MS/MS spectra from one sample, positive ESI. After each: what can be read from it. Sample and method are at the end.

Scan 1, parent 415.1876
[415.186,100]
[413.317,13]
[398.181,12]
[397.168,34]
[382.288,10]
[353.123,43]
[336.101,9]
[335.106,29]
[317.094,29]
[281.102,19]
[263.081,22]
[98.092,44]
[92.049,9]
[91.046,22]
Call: Best ion formula, uncertain: C22H27N2O6+. A better scan would help confirm this. Elutes at 12.3 min.
Peak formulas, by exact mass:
- 415.186 C22H27N2O6+ precursor
- 335.106 C19H15N2O4+ (loss of C3H12O2)
- 317.094 C19H13N2O3+ (loss of C3H14O3)
- 281.102 C14H17O6+ (loss of C8H10N2)

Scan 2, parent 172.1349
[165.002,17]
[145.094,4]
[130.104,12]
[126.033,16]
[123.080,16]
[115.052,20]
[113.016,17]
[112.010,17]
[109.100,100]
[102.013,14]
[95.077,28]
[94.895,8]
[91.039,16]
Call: Best ion formula, uncertain: C9H18NO2+. Much of the strong signal is not assigned to this ion. Elutes at 12.3 min.

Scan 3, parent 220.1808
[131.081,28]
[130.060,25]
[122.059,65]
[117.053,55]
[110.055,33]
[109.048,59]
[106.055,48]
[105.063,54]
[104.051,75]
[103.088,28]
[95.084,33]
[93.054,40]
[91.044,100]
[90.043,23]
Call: Small ions: 103.088 C4H11N2O+. Elutes at 12.4 min.

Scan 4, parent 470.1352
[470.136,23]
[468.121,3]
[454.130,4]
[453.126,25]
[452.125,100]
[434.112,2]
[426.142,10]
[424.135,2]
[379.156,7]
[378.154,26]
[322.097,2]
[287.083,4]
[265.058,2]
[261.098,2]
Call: Losses from the precursor: H2O to 452.125, CO2 to 426.142. Tentative formulas, best first: C20H24NO12+ (score 0.58, explains 88%); C17H28NO12S+ (score 0.17, explains 90%). Under C20H24NO12+: main product ions: 452.125 C20H22NO11+, 426.142 C19H24NO10+. Elutes at 12.4 min.

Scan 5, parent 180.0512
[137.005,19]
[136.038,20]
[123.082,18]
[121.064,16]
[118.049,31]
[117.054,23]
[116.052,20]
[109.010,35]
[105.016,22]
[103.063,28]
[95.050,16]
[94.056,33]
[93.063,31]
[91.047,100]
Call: Small ions: 118.049 C4H8NO3+, 117.054 C5H9O3+. Elutes at 12.4 min.

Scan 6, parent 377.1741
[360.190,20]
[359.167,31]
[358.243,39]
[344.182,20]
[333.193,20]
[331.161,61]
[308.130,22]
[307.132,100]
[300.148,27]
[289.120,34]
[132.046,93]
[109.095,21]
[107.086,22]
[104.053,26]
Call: Small ions: 107.086 C8H11+. Tentative formulas, best first: C16H29N2O6S+ (score 0.16, explains 66%). Elutes at 12.4 min.

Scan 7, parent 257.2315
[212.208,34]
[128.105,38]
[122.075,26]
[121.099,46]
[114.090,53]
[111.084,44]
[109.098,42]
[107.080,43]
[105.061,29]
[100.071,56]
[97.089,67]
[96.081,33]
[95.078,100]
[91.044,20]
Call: Losses from the precursor: CH3NO to 212.208. Elutes at 12.4 min.

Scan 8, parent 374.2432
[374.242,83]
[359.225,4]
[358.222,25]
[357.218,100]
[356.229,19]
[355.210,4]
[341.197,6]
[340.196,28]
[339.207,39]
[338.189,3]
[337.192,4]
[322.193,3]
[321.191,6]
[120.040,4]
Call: Losses from the precursor: NH3 to 357.218, H2O to 356.229, H2O + NH3 to 339.207. Tentative formulas, best first: C21H32N3O3+ (score 0.55, explains 64%); C19H33N3NaO3+ (score 0.45, explains 82%). The first would be C21H31N3O3 as [M+H]+. Under C21H32N3O3+: main product ions: 357.218 C21H29N2O3+, 339.207 C21H27N2O2+. Elutes at 12.5 min.

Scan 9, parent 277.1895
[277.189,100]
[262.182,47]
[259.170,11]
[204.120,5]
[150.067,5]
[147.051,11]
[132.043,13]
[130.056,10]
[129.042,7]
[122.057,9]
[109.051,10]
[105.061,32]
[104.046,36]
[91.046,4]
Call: Best ion formula, uncertain: C16H25N2O2+. A better scan would help confirm this. Elutes at 12.6 min.

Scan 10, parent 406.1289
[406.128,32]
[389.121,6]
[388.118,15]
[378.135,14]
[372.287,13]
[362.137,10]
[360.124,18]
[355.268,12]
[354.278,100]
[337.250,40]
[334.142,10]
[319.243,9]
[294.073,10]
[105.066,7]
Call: Losses from the precursor: H2O to 388.118, CO to 378.135, CO2 to 362.137, CH2O2 to 360.124. Elutes at 12.6 min.

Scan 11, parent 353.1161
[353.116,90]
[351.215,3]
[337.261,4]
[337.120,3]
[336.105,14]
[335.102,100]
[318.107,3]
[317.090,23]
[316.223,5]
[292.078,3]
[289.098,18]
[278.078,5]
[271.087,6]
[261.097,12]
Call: Best ion formula, uncertain: C19H17N2O5+. Elutes at 12.6 min.
Peak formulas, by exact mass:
- 353.116 C19H17N2O5+ precursor
- 335.102 C19H15N2O4+ (loss of H2O)
- 317.090 C19H13N2O3+ (loss of 2 H2O)
- 289.098 C18H13N2O2+ (loss of CH2O2 + H2O)
- 278.078 C17H12NO3+ (loss of C2H5NO2)
- 271.087 C18H11N2O+ (loss of CH6O4)

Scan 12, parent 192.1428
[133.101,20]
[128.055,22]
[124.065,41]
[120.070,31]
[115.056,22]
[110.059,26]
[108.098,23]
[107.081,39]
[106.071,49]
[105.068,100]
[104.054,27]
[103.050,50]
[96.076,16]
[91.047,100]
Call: Unassigned. Elutes at 12.7 min.

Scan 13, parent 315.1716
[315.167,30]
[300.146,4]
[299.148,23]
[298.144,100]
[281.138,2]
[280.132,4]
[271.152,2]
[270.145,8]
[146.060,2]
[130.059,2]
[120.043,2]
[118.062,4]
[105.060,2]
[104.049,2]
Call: Likely formula C18H22N2O3 ([M+H]+, ion C18H23N2O3+). Elutes at 12.7 min.
Peak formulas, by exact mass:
- 315.167 C18H23N2O3+ precursor
- 298.144 C18H20NO3+ (loss of NH3)
- 280.132 C18H18NO2+ (loss of H2O + NH3)

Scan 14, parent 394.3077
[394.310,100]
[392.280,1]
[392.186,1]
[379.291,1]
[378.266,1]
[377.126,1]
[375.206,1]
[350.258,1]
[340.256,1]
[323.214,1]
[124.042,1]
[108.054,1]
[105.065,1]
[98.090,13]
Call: Best ion formula, uncertain: C27H40NO+. A better scan would help confirm this. Elutes at 12.7 min.

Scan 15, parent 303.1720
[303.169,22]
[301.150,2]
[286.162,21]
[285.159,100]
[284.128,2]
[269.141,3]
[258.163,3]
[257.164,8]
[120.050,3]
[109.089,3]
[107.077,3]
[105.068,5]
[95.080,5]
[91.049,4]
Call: Likely formula C17H22N2O3 ([M+H]+, ion C17H23N2O3+). Elutes at 12.8 min.
Peak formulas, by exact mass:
- 303.169 C17H23N2O3+ precursor
- 285.159 C17H21N2O2+ (loss of H2O)
- 257.164 C16H21N2O+ (loss of CH2O2)
- 91.049 C2H7N2O2+

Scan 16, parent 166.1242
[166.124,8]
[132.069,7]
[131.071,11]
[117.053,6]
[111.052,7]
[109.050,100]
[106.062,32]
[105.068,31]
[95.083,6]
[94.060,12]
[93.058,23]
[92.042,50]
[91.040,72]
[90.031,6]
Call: No annotation. Elutes at 12.8 min.

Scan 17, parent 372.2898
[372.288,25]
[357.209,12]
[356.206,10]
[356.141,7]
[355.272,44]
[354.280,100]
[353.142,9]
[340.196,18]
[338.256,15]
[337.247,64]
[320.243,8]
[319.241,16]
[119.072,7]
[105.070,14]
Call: Best ion formula, uncertain: C24H38NO2+. Elutes at 12.8 min.

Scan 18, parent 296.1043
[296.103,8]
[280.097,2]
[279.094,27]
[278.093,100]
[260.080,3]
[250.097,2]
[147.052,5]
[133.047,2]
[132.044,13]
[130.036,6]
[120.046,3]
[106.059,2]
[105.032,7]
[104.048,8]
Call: Likely formula C16H13N3O3 ([M+H]+, ion C16H14N3O3+). Elutes at 12.9 min.
Peak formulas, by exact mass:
- 296.103 C16H14N3O3+ precursor
- 278.093 C16H12N3O2+ (loss of H2O)
- 132.044 C8H6NO+ (loss of C8H8N2O2)
- 104.048 C7H6N+ (loss of C9H8N2O3)

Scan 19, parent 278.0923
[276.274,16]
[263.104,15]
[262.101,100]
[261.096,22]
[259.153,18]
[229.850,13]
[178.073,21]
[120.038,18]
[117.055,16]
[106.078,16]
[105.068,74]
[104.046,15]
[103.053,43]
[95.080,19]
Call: Best ion formula, uncertain: C16H12N3O2+. Another ion of the same compound would help confirm this. Much of the strong signal is not assigned to this ion. Elutes at 12.9 min.

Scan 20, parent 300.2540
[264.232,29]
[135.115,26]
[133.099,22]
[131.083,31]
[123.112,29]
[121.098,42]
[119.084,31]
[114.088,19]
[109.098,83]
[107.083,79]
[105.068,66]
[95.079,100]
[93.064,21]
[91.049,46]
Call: Best ion formula, uncertain: C17H34NO3+. Much of the strong signal is not assigned to this ion. Elutes at 13.0 min.

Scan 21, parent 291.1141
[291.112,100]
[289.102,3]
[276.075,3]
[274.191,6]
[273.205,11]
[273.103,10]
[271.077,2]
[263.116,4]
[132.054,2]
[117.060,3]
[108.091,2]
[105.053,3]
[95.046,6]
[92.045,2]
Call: Losses from the precursor: H2O to 273.103, CO to 263.116. Elutes at 13.0 min.

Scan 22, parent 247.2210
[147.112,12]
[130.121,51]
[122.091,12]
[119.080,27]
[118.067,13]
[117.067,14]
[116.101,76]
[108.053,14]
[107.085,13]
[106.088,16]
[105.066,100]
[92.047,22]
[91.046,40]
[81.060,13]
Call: Not annotated. Elutes at 13.0 min.

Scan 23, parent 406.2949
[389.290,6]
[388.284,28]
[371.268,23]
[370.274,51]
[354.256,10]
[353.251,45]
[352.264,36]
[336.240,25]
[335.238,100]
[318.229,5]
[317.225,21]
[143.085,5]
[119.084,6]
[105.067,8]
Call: Best ion formula, uncertain: C24H40NO4+. Elutes at 13.1 min.
Peak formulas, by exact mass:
- 388.284 C24H38NO3+ (loss of H2O)
- 370.274 C24H36NO2+ (loss of 2 H2O)
- 353.251 C24H33O2+ (loss of 2 H2O + NH3)
- 352.264 C24H34NO+ (loss of 3 H2O)
- 335.238 C24H31O+ (loss of H9NO3)
- 317.225 C24H29+ (loss of H11NO4)
- 143.085 C11H11+
- 119.084 C9H11+
Structure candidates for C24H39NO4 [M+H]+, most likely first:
- CC(CCC(N)=O)C1CCC2C3C(=O)CC4CC(O)CCC4(C)C3CC(O)C12C (in silico) (0.18)
- not listed (0.82)

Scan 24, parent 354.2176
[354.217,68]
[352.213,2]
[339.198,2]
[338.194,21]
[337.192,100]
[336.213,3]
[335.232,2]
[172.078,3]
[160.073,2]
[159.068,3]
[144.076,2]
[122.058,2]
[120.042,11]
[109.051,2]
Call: Losses from the precursor: NH3 to 337.192. Tentative formulas, best first: C19H29N3NaO2+ (score 0.09, explains 84%). Elutes at 13.1 min.

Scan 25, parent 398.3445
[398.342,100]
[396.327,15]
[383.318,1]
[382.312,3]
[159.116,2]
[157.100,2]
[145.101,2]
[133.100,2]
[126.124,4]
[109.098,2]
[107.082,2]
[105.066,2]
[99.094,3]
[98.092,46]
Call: The ion is C27H44NO+. Elutes at 13.1 min.

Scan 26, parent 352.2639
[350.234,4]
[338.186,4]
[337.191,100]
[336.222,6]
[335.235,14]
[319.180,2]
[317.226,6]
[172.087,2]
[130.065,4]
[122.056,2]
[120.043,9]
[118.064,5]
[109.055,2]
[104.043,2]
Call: Best ion formula, uncertain: C24H34NO+. Another ion of the same compound would help confirm this. Much of the strong signal is not assigned to this ion. Elutes at 13.2 min.

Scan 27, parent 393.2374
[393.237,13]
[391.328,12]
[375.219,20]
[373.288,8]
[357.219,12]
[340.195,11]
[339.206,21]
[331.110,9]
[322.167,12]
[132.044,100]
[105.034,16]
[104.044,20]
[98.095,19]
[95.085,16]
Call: Losses from the precursor: 3 H2O to 339.206. Small ions: 98.095 C6H12N+. Elutes at 13.2 min.

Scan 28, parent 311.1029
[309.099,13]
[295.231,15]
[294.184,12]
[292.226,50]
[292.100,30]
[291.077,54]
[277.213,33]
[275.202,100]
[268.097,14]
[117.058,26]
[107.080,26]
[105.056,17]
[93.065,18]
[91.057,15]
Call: Losses from the precursor: HNCO to 268.097. Small ions: 107.080 C3H11N2O2+. Elutes at 13.2 min.

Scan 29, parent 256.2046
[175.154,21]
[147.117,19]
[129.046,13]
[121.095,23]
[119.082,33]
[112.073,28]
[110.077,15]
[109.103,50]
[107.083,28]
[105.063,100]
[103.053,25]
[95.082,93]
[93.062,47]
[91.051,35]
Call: Small ions: 109.103 C8H13+. Elutes at 13.3 min.

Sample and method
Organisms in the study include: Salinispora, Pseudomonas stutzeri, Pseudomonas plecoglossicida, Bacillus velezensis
Instrument: micrOTOF-Q II
Preparation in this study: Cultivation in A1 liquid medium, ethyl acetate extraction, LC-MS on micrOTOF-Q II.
Medium: A1 liquid medium
Extract: ethyl acetate
Material: culture extract
Study: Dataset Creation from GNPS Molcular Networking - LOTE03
